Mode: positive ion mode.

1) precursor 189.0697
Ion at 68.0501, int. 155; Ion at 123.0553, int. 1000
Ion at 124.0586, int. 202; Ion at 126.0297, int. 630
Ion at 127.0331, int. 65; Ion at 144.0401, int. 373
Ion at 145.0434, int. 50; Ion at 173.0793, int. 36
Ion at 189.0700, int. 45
Ion formula C6H10N3O4+; adduct and structure open. The selected precursor is its M+1 isotope peak. It comes off at 33 s.

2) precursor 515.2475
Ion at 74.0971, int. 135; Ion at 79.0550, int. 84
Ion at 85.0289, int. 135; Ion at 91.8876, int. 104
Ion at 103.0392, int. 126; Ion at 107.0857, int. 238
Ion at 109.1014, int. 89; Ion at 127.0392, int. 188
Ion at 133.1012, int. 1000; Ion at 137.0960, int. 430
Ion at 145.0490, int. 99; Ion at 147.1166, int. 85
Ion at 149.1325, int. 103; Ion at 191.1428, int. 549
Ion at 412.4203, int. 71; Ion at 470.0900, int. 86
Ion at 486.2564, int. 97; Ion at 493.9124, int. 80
Ion C25H39O11+, likely [M+H]+ of C25H38O11; structure open. Confidence 0.82. It comes off at 194 s.
Structure candidates for C25H38O11 [M+H]+, most likely first: 0.09 CC1=CC(=O)CC(C)(C)C1C=CC(C)OC1OC(COC(=O)CC(C)(O)CC(=O)O)C(O)C(O)C1O (in silico); 0.07 CC1=CC(=O)CC(C)(C)C1C=CC(C)OC1OC(CO)C(O)C(OC(=O)CC(C)(O)CC(=O)O)C1O (in silico); 0.84 other
Peak formulas, by exact mass: 191.1428 C13H19O+; 149.1325 C11H17+; 147.1166 C11H15+; 145.0490 C6H9O4+; 137.0960 C9H13O+; 133.1012 C10H13+; 127.0392 C6H7O3+; 109.1014 C8H13+; 107.0857 C8H11+; 103.0392 C4H7O3+; 85.0289 C4H5O2+; 79.0550 C6H7+

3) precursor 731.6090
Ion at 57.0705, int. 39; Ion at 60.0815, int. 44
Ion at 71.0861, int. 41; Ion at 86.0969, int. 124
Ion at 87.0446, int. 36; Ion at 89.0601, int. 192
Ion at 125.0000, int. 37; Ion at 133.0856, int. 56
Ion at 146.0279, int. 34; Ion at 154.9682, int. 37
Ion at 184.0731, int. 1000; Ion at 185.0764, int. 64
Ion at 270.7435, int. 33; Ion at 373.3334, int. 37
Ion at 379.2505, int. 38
Low-mass fragments fit 89.0601 C4H9O2+, 86.0969 C5H12N+. No confident formula. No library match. It comes off at 352 s.

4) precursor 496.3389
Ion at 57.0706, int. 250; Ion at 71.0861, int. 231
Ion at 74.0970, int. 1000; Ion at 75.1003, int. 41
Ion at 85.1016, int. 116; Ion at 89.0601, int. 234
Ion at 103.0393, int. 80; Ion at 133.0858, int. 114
Candidate ion formulas, none certain: C24H51NO7P+ (58% of fragment height). If C24H51NO7P+: fragment formulas: 103.0393 C4H7O3+, 85.1016 C6H13+, 74.0970 C4H12N+, 71.0861 C5H11+, 57.0706 C4H9+. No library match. It comes off at 370 s.

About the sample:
Source: Homo sapiens
Mass spectrometer: Q Exactive
Study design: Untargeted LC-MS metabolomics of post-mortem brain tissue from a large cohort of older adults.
Material: brain tissue
Data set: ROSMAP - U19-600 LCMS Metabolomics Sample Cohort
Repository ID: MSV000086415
